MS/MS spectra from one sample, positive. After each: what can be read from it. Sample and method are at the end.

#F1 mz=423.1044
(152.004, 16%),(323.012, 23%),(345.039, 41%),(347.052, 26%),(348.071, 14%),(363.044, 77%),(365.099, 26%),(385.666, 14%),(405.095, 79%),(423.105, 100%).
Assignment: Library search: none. No confident formula. Mass differences fit H2O to 405.095, C2H5NO2 to 348.071. tR 594 s.

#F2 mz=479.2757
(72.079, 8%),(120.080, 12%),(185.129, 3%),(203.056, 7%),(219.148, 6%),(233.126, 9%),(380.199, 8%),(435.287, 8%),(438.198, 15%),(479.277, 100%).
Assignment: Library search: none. No confident formula. Mass differences fit CO2 to 435.287. Small ions: 120.080 C8H10N+. Possible markers: 120.080 (phenylalanine immonium). tR 600 s.

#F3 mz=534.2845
(160.112, 19%) = C11H14N+,(184.112, 9%) = C13H14N+,(188.107, 25%) = C12H14NO+,(412.228, 8%) = C28H30NO2+,(430.238, 21%) = C28H32NO3+,(458.233, 7%) = C29H32NO4+ (loss of C3H8O2),(470.268, 14%) = C31H36NO3+ (loss of CH2O2 + H2O),(476.244, 15%) = C29H34NO5+ (loss of C3H6O),(488.281, 12%) = C31H38NO4+ (loss of CH2O2),(534.286, 100%) = precursor.
Assignment: Likely formula C32H39NO6 ([M+H]+, ion C32H40NO6+). tR 616 s.
Ranked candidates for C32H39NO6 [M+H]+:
- C=CC(C)(C)c1ccc2c(c1)NC(=O)C1(C)C(CCC3(O)C4=CC(=O)C5OC4(CCC31C)OC5(C)C)CC2=O (in silico) 0.12
- not listed 0.88

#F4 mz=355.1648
(120.080, 42%) = C8H10N+,(130.064, 58%) = C9H8N+,(148.075, 69%) = C9H10NO+,(159.067, 39%) = C10H9NO+•,(169.088, 75%) = C12H11N+•,(173.083, 86%) = C11H11NO+•,(174.091, 100%) = C11H12NO+,(184.111, 37%) = C13H14N+,(215.130, 74%) = C14H17NO+•,(254.116, 49%) = C16H16NO2+.
Assignment: [M+H]+ of C20H22N2O4; best candidate, uncertain: Asperorydine H, CNc1cccc2c1C(=O)C1C3C(O)=C(C(C)=O)C(=O)N3C(C)(C)C1C2. tR 630 s.
Ranked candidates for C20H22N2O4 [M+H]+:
- Asperorydine H, CNc1cccc2c1C(=O)C1C3C(O)=C(C(C)=O)C(=O)N3C(C)(C)C1C2 0.55
- not listed 0.45

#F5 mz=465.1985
(62.060, 1%) = C2H8NO+,(203.053, 1%),(204.063, 2%) = C9H11NNaO3+,(387.129, 2%),(404.260, 1%),(405.141, 18%) = C21H22N2NaO5+ (loss of C3H8O),(446.148, 1%),(447.187, 13%) = C24H28N2NaO5+ (loss of H2O),(465.200, 100%) = precursor.
Assignment: Likely formula C24H30N2O6 ([M+Na]+, ion C24H30N2NaO6+). Another ion of the same compound would help confirm this. tR 637 s.

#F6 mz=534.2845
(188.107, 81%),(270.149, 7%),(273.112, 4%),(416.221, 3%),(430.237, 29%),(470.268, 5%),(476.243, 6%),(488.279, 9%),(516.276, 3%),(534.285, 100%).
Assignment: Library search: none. Ranked ion formulas (unconfirmed): C32H40NO6+ (87% of fragment height); C27H45NNaO6S+ (97% of fragment height). Under C32H40NO6+: assigned ions: 488.279 C31H38NO4+, 476.243 C29H34NO5+, 470.268 C31H36NO3+, 430.237 C28H32NO3+, 416.221 C27H30NO3+, 273.112 C16H17O4+, 270.149 C17H20NO2+, 188.107 C12H14NO+. Mass differences fit CH2O2 to 488.279. tR 644 s.

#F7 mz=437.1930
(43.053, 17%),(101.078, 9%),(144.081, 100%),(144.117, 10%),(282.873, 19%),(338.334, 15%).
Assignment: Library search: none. No confident formula. Small ions: 144.081 C10H10N+, 43.053 C3H7+. tR 652 s.

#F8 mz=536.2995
(214.124, 20%),(229.122, 100%) = C15H17O2+,(232.133, 83%) = C14H18NO2+,(247.132, 26%) = C15H19O3+,(305.173, 25%) = C18H25O4+,(442.237, 23%) = C29H32NO3+ (loss of C3H10O3),(460.248, 32%) = C29H34NO4+ (loss of C3H8O2),(478.260, 73%) = C29H36NO5+ (loss of C3H6O),(518.287, 42%) = C32H40NO5+ (loss of H2O),(536.301, 72%) = precursor.
Assignment: Ion formula probably C32H42NO6+. tR 663 s.

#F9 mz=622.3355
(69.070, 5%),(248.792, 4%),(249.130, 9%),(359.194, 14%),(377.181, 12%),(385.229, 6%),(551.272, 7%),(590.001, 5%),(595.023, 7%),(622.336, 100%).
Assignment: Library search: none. No confident formula. Small ions: 69.070 C5H9+. tR 702 s.

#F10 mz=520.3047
(198.128, 19%) = C14H16N+,(216.138, 23%) = C14H18NO+,(376.189, 3%) = C24H26NO3+,(426.242, 5%) = C29H32NO2+ (loss of C3H10O3),(444.250, 5%) = C29H34NO3+ (loss of C3H8O2),(462.263, 65%) = C29H36NO4+ (loss of C3H6O),(463.266, 4%),(479.311, 4%),(484.280, 4%) = C32H38NO3+ (loss of 2 H2O),(520.306, 100%) = precursor.
Assignment: Ion formula probably C32H42NO5+. This scan alone may not settle the call. tR 723 s.

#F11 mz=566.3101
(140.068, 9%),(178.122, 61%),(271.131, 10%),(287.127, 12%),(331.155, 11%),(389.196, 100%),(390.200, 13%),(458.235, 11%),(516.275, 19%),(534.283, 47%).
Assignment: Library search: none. Ranked ion formulas (unconfirmed): C28H49NNaO7S+ (100% of fragment height). Mass differences fit CH4O to 534.283. tR 726 s.

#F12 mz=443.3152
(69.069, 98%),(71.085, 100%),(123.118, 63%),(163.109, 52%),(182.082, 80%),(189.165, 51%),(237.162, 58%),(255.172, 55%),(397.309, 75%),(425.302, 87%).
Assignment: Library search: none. No confident formula. Mass differences fit H2O to 425.302, CH2O2 to 397.309. Small ions: 71.085 C5H11+, 69.069 C5H9+. tR 729 s.

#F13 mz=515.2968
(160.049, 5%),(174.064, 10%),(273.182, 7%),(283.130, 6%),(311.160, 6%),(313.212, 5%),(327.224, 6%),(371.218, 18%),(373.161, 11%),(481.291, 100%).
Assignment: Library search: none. Ranked ion formulas (unconfirmed): C28H44NaO7+ (89% of fragment height). tR 745 s.

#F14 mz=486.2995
(69.069, 65%) = C5H9+,(129.069, 7%) = C10H9+,(130.064, 74%) = C9H8N+,(156.080, 12%) = C11H10N+,(182.096, 13%) = C13H12N+,(183.103, 10%),(198.128, 100%) = C14H16N+,(344.165, 10%) = C23H22NO2+,(360.196, 11%) = C24H26NO2+,(402.206, 16%) = C26H28NO3+ (loss of C6H12).
Assignment: Ion formula probably C32H40NO3+. tR 777 s.

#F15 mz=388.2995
(93.070, 23%) = C7H9+,(105.069, 12%) = C8H9+,(107.084, 17%),(130.065, 100%) = C9H8N+,(131.084, 9%) = C10H11+,(144.080, 11%) = C10H10N+,(156.079, 12%),(158.096, 17%) = C11H12N+,(170.095, 9%) = C12H12N+,(182.096, 12%) = C13H12N+.
Assignment: Ion formula probably C28H38N+. tR 800 s.

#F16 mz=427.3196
(69.069, 98%) = C5H9+,(77.037, 44%),(81.069, 35%) = C6H9+,(83.084, 74%) = C6H11+,(91.053, 45%),(97.064, 100%) = C6H9O+,(131.084, 28%) = C10H11+,(145.102, 28%) = C11H13+,(157.100, 60%) = C12H13+,(215.102, 39%).
Assignment: Likely formula C28H42O3 ([M+H]+, ion C28H43O3+). Class: Steroids and steroid derivatives. tR 825 s.

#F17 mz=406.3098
(55.054, 14%) = C4H7+,(107.084, 15%) = C8H11+,(121.101, 9%) = C9H13+,(123.117, 11%) = C9H15+,(130.065, 100%) = C9H8N+,(144.082, 10%),(145.101, 11%) = C11H13+,(158.097, 11%) = C11H12N+,(159.116, 17%) = C12H15+,(224.142, 18%) = C16H18N+.
Assignment: Ion formula probably C28H40NO+. tR 830 s.
Ranked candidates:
- Nominine, C=C1CCC2(C)C(C)CCC(O)C2(CCC=C(C)C)C1Cc1c[nH]c2ccccc12 as [M+H]+ 0.15
- CC(C)=CCCC1(C)C2=C(CCC1O)C(C)(Cc1c[nH]c3ccccc13)C(C)CC2 as [M+H]+ 0.05
- CC(C)=CCCC(C)(O)C(O)CCC(C)=CCCC(C)=CCc1c[nH]c2ccccc12 as [M+H-H2O]+ 0.04
- not listed 0.76

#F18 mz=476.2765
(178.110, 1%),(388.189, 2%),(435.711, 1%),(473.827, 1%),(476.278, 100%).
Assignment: Ion formula probably C28H39NNaO4+. tR 869 s.

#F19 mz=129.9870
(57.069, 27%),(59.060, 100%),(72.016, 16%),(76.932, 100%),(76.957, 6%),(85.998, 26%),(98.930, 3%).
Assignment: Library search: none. No confident formula. Mass differences fit CO2 to 85.998. tR 926 s.

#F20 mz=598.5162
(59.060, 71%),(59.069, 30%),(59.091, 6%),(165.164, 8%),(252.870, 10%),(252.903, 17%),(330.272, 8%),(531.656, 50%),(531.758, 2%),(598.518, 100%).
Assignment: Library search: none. No confident formula. Small ions: 165.164 C12H21+, 59.060 C2H7N2+. tR 938 s.

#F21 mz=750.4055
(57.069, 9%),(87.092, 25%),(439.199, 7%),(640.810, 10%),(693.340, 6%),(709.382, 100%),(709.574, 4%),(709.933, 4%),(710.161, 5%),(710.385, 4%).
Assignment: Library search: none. No confident formula. Small ions: 87.092 C4H11N2+, 57.069 C4H9+. tR 1002 s.

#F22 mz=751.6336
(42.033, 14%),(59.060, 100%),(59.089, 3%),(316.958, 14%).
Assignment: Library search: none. Ranked ion formulas (unconfirmed): C41H88N2O7P+ (92% of fragment height). Small ions: 59.060 C2H7N2+, 42.033 C2H4N+. tR 1037 s.

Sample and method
Sample origin: Aspergillus section Flavi
Acquired on: Agilent Quadrupole Time-of-Flight LC/MS
Sample: time: 7 days; extract: isopropanol:ethyl acetate (1:3) with 1% formic acid; material: agar culture plugs; medium: Czapek yeast agar (CYA)
Dataset: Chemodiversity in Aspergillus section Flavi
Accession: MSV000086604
